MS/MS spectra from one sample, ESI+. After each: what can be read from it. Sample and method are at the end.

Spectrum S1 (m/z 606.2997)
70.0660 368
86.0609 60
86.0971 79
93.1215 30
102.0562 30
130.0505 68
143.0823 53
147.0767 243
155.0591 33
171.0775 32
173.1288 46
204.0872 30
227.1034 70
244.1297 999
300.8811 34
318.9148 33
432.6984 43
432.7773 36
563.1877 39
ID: C25H44N5O12+; most likely C25H43N5O12 as [M+H]+. No structure assigned. It comes off at 196 s.
Peaks: 244.1297: C10H18N3O4+ | 227.1034: C10H15N2O4+ | 173.1288: C8H17N2O2+ | 147.0767: C5H11N2O3+ | 143.0823: C6H11N2O2+ | 130.0505: C5H8NO3+ | 86.0971: C5H12N+ | 86.0609: C4H8NO+ | 70.0660: C4H8N+

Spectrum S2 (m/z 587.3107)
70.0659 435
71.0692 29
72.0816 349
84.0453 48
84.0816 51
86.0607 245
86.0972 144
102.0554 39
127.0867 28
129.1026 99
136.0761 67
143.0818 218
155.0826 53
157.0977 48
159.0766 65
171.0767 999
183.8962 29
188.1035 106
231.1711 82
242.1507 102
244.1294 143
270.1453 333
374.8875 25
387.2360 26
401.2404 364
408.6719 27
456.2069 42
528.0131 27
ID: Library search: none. Formula: undetermined. Small ions: 171.0767 C7H11N2O3+, 159.0766 C6H11N2O3+, 143.0818 C6H11N2O2+, 136.0761 C8H10NO+, 129.1026 C6H13N2O+, 86.0972 C5H12N+, 86.0607 C4H8NO+, 84.0816 C5H10N+, 72.0816 C4H10N+, 70.0659 C4H8N+. It comes off at 210 s.

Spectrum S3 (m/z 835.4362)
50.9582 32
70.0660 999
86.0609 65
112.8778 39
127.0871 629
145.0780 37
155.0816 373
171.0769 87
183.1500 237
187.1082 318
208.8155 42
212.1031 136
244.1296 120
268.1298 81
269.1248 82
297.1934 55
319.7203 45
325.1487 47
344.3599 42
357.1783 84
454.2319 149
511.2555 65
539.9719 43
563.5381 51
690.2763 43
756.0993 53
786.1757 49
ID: C37H59N10O12+; most likely C37H58N10O12 as [M+H]+. No structure assigned. It comes off at 227 s.
Peaks: 690.2763: C30H40N7O12+ | 297.1934: C14H25N4O3+ | 268.1298: C12H18N3O4+ | 244.1296: C10H18N3O4+ | 212.1031: C9H14N3O3+ | 187.1082: C8H15N2O3+ | 183.1500: C10H19N2O+ | 171.0769: C7H11N2O3+ | 155.0816: C7H11N2O2+ | 127.0871: C6H11N2O+ | 86.0609: C4H8NO+ | 70.0660: C4H8N+

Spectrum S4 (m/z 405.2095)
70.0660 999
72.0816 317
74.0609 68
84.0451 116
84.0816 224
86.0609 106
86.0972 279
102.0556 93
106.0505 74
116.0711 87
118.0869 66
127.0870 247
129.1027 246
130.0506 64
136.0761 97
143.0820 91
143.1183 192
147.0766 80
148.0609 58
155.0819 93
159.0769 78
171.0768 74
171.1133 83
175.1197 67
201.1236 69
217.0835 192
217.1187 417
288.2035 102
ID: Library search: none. Formula: undetermined. Small ions: 171.1133 C8H15N2O2+, 171.0768 C7H11N2O3+, 159.0769 C6H11N2O3+, 155.0819 C7H11N2O2+, 147.0766 C5H11N2O3+, 143.1183 C7H15N2O+, 143.0820 C6H11N2O2+, 136.0761 C8H10NO+, 130.0506 C5H8NO3+, 129.1027 C6H13N2O+, 127.0870 C6H11N2O+, 118.0869 C5H12NO2+, 116.0711 C5H10NO2+, 106.0505 C3H8NO3+, 102.0556 C4H8NO2+, 86.0972 C5H12N+, 86.0609 C4H8NO+, 84.0816 C5H10N+, 84.0451 C4H6NO+, 74.0609 C3H8NO+, 72.0816 C4H10N+, 70.0660 C4H8N+. It comes off at 40 s.

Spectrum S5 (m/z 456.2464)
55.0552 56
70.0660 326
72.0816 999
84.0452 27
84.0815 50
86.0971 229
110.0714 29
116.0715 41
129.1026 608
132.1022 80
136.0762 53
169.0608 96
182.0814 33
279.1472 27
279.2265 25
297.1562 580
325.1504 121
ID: C20H34N5O7+; most likely C20H33N5O7 as [M+H]+. No structure assigned. It comes off at 291 s.
Peaks: 325.1504: C14H21N4O5+ | 297.1562: C13H21N4O4+ | 169.0608: C7H9N2O3+ | 136.0762: C8H10NO+ | 132.1022: C6H14NO2+ | 129.1026: C6H13N2O+ | 116.0715: C5H10NO2+ | 86.0971: C5H12N+ | 84.0815: C5H10N+ | 72.0816: C4H10N+ | 70.0660: C4H8N+ | 55.0552: C4H7+

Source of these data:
Organism or sample type: Akkermansia muciniphila
Instrument: Q Exactive
Study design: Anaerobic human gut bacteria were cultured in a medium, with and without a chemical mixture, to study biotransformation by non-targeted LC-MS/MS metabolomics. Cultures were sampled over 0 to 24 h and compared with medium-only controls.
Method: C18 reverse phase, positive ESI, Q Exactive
Extract: methanol-water 1:1
Strain: ATCC BAA-835
Time: 0 h
Treatment: no chemical mixture (control)
Data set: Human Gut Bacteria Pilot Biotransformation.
